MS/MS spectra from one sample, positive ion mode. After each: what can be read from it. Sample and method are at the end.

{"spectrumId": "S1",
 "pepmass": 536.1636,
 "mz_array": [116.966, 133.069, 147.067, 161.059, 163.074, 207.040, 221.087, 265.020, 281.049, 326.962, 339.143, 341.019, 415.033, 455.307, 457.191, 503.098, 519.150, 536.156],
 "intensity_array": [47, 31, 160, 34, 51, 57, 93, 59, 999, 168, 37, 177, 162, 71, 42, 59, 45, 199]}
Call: Reads as siloxane background ion. Observed at 6.2 min.

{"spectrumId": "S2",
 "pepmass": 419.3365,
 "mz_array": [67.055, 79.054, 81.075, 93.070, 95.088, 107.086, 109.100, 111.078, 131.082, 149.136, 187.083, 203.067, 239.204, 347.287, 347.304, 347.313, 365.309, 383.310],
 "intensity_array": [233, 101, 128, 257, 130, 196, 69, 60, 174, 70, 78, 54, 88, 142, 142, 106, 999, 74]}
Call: Best ion formula, uncertain: C23H47O6+. Observed at 6.3 min.
Annotated peaks: m/z 365.309 C23H41O3+ (3 H2O lost) | m/z 347.313 C20H43O4+ (C3H4O2 lost) | m/z 107.086 C8H11+ | m/z 93.070 C7H9+ | m/z 79.054 C6H7+ | m/z 67.055 C5H7+

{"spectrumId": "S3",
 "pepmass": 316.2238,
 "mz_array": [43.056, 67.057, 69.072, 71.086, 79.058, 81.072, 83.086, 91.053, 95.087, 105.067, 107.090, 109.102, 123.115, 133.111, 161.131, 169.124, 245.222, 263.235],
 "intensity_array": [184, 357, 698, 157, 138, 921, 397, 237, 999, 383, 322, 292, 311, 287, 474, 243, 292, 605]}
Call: Low-mass fragments fit 109.102 C8H13+, 83.086 C6H11+, 71.086 C5H11+. Observed at 6.2 min.

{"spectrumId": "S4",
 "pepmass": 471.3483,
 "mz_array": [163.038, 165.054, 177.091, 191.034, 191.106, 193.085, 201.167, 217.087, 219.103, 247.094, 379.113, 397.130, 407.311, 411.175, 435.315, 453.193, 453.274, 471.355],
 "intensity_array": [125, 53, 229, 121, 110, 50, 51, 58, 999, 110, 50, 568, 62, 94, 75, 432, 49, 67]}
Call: Ion C30H47O4+, likely [M+H]+ of C30H46O4; structure open. Observed at 6.3 min.
Structure candidates, most likely first: euscaphic acid, CC1CCC2(C(=O)O)CCC3(C)C(=CCC4C5(C)CC(O)C(O)C(C)(C)C5CCC43C)C2C1(C)O as [M+H-H2O]+ (14%) | Goreishic acid I, CC1=C2C3=CCC4C5(C)CC(O)C(O)C(C)(C)C5CCC4(C)C3(C)CCC2(C(=O)O)CCC1C as [M+H]+ (7%) | Camaldulenic acid, CC1(C)CCC2(C(=O)O)CCC3(C)C(=C2C1)C=CC1C2(C)CC(O)C(O)C(C)(C)C2CCC13C as [M+H]+ (6%) | Lup-20(29)-en-28-oic acid, 2,3-dihydroxy-, C=C(C)C1CCC2(C(=O)O)CCC3(C)C(=CCC4C5(C)CC(O)C(O)C(C)(C)C5CCC43C)C12 as [M+H]+ (3%) | other (70%)
Annotated peaks: m/z 219.103 C13H15O3+ | m/z 217.087 C13H13O3+ | m/z 193.085 C11H13O3+ | m/z 191.106 C12H15O2+ | m/z 191.034 C10H7O4+ | m/z 177.091 C11H13O2+ | m/z 165.054 C9H9O3+ | m/z 163.038 C9H7O3+

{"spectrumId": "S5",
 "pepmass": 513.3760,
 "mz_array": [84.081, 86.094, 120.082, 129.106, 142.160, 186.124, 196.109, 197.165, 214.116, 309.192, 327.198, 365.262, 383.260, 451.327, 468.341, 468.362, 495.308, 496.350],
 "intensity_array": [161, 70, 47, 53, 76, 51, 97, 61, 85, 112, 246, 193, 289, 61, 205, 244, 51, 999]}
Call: Best ion formula, uncertain: C25H49N6O5+. Observed at 6.3 min.
Annotated peaks: m/z 496.350 C25H46N5O5+ (NH3 lost) | m/z 451.327 C24H43N4O4+ (CH6N2O lost) | m/z 309.192 C15H25N4O3+ | m/z 197.165 C11H21N2O+ | m/z 196.109 C9H14N3O2+ | m/z 186.124 C8H16N3O2+ | m/z 142.160 C9H20N+ | m/z 120.082 C8H10N+ | m/z 84.081 C5H10N+

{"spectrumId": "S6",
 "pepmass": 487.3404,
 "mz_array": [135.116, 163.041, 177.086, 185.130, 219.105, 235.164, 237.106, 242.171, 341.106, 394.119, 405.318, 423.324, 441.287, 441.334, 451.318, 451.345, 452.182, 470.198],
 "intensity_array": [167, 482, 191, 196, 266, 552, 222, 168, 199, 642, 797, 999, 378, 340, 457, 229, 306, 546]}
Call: Best ion formula, uncertain: C30H47O5+. Observed at 6.3 min.

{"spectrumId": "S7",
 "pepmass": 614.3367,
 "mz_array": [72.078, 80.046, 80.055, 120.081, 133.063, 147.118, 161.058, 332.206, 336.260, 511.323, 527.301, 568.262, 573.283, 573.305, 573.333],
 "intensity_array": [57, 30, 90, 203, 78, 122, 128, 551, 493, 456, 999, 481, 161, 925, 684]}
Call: Low-mass fragments fit 147.118 C11H15+, 120.081 C8H10N+. Observed at 6.3 min.

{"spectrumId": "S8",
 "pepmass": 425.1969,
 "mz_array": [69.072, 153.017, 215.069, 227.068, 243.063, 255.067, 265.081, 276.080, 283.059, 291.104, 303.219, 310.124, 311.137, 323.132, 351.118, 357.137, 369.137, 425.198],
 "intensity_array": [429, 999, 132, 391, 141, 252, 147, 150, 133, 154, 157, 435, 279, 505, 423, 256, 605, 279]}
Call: Ion C25H29O6+, likely [M+H]+ of C25H28O6; structure open. Observed at 6.3 min.

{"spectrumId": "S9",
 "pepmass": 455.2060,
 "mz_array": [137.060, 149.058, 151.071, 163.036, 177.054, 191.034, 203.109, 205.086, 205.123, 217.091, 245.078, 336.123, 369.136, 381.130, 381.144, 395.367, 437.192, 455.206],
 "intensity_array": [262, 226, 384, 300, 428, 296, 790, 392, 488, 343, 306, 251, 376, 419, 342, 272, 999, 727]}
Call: Best ion formula, uncertain: C26H31O7+. Observed at 6.2 min.

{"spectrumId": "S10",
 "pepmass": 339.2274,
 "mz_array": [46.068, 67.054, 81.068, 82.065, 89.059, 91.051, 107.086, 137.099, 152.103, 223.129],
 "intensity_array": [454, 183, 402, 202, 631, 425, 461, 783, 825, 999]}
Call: Low-mass fragments fit 107.086 C8H11+, 89.059 C4H9O2+, 82.065 C5H8N+. Observed at 6.2 min.

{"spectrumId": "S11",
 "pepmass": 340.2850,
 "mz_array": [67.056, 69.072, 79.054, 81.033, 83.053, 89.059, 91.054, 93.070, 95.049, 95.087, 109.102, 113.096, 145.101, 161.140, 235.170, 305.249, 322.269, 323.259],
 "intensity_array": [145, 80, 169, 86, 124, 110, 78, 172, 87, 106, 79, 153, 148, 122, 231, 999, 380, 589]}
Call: Ion C20H38NO3+, likely [M+NH4]+ of C20H34O3; structure open. Observed at 6.3 min.
Structure candidates for C20H34O3 [M+NH4]+, most likely first: CCCCCCc1ccc(CCCCCCCCCC(=O)O)o1 (in silico) (5%) | 9-(5-hexyl-3-methylfuran-2-yl)nonanoic acid, CCCCCCc1cc(C)c(CCCCCCCCC(=O)O)o1 (3%) | 9-(5-heptylfuran-2-yl)nonanoic acid, CCCCCCCc1ccc(CCCCCCCCC(=O)O)o1 (3%) | other (89%)
Annotated peaks: m/z 323.259 C20H35O3+ (NH3 lost) | m/z 305.249 C20H33O2+ (H2O + NH3 lost) | m/z 145.101 C11H13+ | m/z 113.096 C7H13O+ | m/z 109.102 C8H13+ | m/z 95.087 C7H11+ | m/z 95.049 C6H7O+ | m/z 93.070 C7H9+ | m/z 91.054 C7H7+ | m/z 81.033 C5H5O+ | m/z 79.054 C6H7+

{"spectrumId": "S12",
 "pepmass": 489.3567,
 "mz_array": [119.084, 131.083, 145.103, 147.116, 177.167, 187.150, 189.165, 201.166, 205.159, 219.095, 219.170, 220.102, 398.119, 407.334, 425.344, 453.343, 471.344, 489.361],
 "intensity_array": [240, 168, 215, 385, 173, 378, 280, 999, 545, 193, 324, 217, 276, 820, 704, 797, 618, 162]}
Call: Composition C30H49O5+; not identified further. A better scan would help confirm this. Observed at 6.2 min.

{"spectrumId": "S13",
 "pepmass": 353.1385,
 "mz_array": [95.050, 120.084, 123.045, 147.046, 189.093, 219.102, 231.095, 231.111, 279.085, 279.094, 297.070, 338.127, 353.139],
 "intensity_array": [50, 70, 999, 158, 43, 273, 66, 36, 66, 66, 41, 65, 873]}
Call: Ion C21H21O5+, likely [M+H]+ of C21H20O5; structure open. A better scan would help confirm this. Observed at 6.2 min.
Annotated peaks: m/z 353.139 C21H21O5+ (precursor) | m/z 219.102 C13H15O3+ | m/z 189.093 C12H13O2+ | m/z 123.045 C7H7O2+ | m/z 95.050 C6H7O+

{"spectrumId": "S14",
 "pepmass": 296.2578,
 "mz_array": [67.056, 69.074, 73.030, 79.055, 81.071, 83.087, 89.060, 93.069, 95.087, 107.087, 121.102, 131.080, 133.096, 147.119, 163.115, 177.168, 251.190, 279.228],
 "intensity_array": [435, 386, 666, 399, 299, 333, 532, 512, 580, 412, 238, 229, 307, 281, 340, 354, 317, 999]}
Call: Composition C18H34NO2+; not identified further. Observed at 6.3 min.

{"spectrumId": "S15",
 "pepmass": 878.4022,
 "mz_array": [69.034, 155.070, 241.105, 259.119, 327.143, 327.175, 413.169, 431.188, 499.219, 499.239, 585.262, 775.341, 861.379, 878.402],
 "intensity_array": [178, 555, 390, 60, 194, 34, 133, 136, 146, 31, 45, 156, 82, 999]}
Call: Best ion formula, uncertain: C40H64NO20+. Observed at 6.3 min.
Annotated peaks: m/z 878.402 C40H64NO20+ (precursor) | m/z 861.379 C40H61O20+ (NH3 lost) | m/z 775.341 C36H55O18+ | m/z 585.262 C21H45O18+ | m/z 499.239 C21H39O13+ | m/z 499.219 C24H35O11+ | m/z 327.175 C24H23O+ | m/z 327.143 C16H23O7+ | m/z 259.119 C12H19O6+ | m/z 241.105 C12H17O5+ | m/z 155.070 C8H11O3+ | m/z 69.034 C4H5O+

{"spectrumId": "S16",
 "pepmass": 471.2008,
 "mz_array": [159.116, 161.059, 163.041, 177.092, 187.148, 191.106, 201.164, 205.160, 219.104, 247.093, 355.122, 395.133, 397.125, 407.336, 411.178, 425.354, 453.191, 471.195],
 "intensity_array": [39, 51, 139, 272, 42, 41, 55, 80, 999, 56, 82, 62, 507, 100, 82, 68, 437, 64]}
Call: Ion C26H31O8+, likely [M+H]+ of C26H30O8; structure open. Observed at 6.3 min.
Annotated peaks: m/z 453.191 C26H29O7+ (H2O lost) | m/z 411.178 C24H27O6+ (C2H4O2 lost) | m/z 397.125 C22H21O7+ (C4H10O lost) | m/z 219.104 C13H15O3+ | m/z 205.160 C14H21O+ | m/z 201.164 C15H21+ | m/z 191.106 C12H15O2+ | m/z 187.148 C14H19+ | m/z 177.092 C11H13O2+ | m/z 161.059 C10H9O2+

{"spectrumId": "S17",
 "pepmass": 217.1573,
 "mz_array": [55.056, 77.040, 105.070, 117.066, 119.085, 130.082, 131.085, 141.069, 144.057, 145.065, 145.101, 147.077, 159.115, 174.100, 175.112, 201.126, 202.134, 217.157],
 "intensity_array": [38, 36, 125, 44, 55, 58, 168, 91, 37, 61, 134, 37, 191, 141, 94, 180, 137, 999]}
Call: Ion C15H21O+, likely [M+H]+ of C15H20O; structure open. Observed at 6.2 min.
Annotated peaks: m/z 217.157 C15H21O+ (precursor) | m/z 201.126 C14H17O+ (CH4 lost) | m/z 175.112 C12H15O+ (C3H6 lost) | m/z 145.101 C11H13+ (C4H8O lost) | m/z 145.065 C10H9O+ (C5H12 lost) | m/z 131.085 C10H11+ (C5H10O lost) | m/z 119.085 C9H11+ (C6H10O lost) | m/z 105.070 C8H9+ | m/z 77.040 C6H5+

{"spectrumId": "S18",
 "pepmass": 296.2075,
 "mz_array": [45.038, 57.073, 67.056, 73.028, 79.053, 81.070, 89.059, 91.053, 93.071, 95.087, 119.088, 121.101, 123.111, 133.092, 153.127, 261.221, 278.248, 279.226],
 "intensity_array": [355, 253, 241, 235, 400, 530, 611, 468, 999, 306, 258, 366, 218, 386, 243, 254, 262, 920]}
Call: Low-mass fragments fit 95.087 C7H11+, 93.071 C7H9+, 89.059 C4H9O2+, 81.070 C6H9+, 73.028 C3H5O2+. Observed at 6.3 min.

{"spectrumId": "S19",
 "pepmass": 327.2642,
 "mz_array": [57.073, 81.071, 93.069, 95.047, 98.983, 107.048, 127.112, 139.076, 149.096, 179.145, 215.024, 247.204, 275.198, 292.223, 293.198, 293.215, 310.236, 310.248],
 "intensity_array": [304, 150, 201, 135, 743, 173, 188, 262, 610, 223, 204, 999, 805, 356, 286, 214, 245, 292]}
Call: Best ion formula, uncertain: C18H35N2O3+. This ion alone may not settle the call. Observed at 6.3 min.

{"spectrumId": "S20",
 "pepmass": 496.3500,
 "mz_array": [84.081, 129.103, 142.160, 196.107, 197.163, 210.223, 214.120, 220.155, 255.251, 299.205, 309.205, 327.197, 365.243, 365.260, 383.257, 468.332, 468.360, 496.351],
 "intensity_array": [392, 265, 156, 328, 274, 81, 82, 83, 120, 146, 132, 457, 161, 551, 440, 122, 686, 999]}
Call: Low-mass fragments fit 142.160 C9H20N+, 84.081 C5H10N+. Observed at 6.3 min.

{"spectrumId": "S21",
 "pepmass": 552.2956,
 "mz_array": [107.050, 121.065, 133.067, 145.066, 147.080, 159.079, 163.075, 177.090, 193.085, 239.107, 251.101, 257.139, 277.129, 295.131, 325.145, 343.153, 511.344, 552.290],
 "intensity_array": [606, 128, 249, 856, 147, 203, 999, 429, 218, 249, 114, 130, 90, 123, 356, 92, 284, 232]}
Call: Best ion formula, uncertain: C32H42NO7+. Observed at 6.4 min.
Annotated peaks: m/z 552.290 C32H42NO7+ (precursor) | m/z 343.153 C20H23O5+ | m/z 325.145 C20H21O4+ | m/z 295.131 C19H19O3+ | m/z 277.129 C12H21O7+ | m/z 257.139 C13H21O5+ | m/z 239.107 C16H15O2+ | m/z 193.085 C11H13O3+ | m/z 177.090 C11H13O2+ | m/z 163.075 C10H11O2+ | m/z 159.079 C11H11O+ | m/z 147.080 C10H11O+ | m/z 145.066 C10H9O+ | m/z 121.065 C8H9O+ | m/z 107.050 C7H7O+

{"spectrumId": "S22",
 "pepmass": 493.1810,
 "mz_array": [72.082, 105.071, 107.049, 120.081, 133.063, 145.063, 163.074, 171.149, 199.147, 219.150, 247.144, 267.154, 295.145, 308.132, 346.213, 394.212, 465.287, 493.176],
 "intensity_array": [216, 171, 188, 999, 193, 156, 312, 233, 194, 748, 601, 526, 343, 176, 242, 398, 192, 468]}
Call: Low-mass fragments fit 120.081 C8H10N+, 105.071 C8H9+, 72.082 C4H10N+. Observed at 6.3 min.

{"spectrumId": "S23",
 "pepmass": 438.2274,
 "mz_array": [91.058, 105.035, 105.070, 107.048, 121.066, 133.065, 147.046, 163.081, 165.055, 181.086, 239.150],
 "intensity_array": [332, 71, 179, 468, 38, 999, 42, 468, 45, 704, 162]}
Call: Best ion formula, uncertain: C26H32NO5+. Observed at 6.4 min.
Annotated peaks: m/z 181.086 C10H13O3+ | m/z 165.055 C9H9O3+ | m/z 133.065 C9H9O+ | m/z 107.048 C7H7O+ | m/z 105.070 C8H9+ | m/z 105.035 C7H5O+

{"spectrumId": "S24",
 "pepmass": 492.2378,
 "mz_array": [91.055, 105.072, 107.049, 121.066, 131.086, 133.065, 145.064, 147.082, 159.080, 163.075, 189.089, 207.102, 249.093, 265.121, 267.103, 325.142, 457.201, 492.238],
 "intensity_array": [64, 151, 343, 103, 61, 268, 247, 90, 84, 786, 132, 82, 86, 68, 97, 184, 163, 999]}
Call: Ion C29H34NO6+, likely [M+NH4]+ of C29H30O6; structure open. Observed at 6.2 min.
Structure candidates for C29H30O6 [M+NH4]+, most likely first: c1ccc(OCC2CO2)c(Cc2cccc(Cc3ccccc3OCC3CO3)c2OCC2CO2)c1 (9%) | CC(c1ccc(OCC2CO2)cc1)(c1ccc(OCC2CO2)cc1)c1ccc(OCC2CO2)cc1 (6%) | c1cc(OCC2CO2)ccc1Cc1ccc(Cc2ccc(OCC3CO3)cc2)c(OCC2CO2)c1 (4%) | other (81%)
Annotated peaks: m/z 492.238 C29H34NO6+ (precursor) | m/z 457.201 C29H29O5+ (H2O + NH3 lost) | m/z 325.142 C20H21O4+ | m/z 267.103 C17H15O3+ | m/z 265.121 C18H17O2+ | m/z 249.093 C17H13O2+ | m/z 207.102 C12H15O3+ | m/z 163.075 C10H11O2+ | m/z 159.080 C11H11O+ | m/z 147.082 C10H11O+ | m/z 145.064 C10H9O+ | m/z 133.065 C9H9O+ | m/z 131.086 C10H11+ | m/z 107.049 C7H7O+ | m/z 91.055 C7H7+

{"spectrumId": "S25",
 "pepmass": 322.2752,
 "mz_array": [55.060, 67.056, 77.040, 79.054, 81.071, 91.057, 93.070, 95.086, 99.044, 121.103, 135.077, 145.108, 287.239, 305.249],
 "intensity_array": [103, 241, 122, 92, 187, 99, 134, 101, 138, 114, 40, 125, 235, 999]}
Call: [M+NH4]+ of C20H32O2; best candidate, uncertain: mestanolone, CC12CCC(=O)CC1CCC1C2CCC2(C)C1CCC2(C)O. Observed at 6.2 min.
Structure candidates for C20H32O2 [M+NH4]+, most likely first: mestanolone, CC12CCC(=O)CC1CCC1C2CCC2(C)C1CCC2(C)O (50%) | Drostanolone, CC1CC2(C)C(CCC3C4CCC(O)C4(C)CCC32)CC1=O (8%) | CC12CC(=O)CCC1CCC1C2CCC2(C)C1CCC2(C)O (3%) | other (39%)
Annotated peaks: m/z 305.249 C20H33O2+ (NH3 lost) | m/z 287.239 C20H31O+ (H2O + NH3 lost) | m/z 99.044 C5H7O2+ | m/z 95.086 C7H11+ | m/z 93.070 C7H9+ | m/z 81.071 C6H9+ | m/z 79.054 C6H7+ | m/z 77.040 C6H5+

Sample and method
Source given for the study: unidentified soil organisms
Instrument: TripleTOF 5600
Run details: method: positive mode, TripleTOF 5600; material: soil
Data set: Nitrogen deposition soil samples
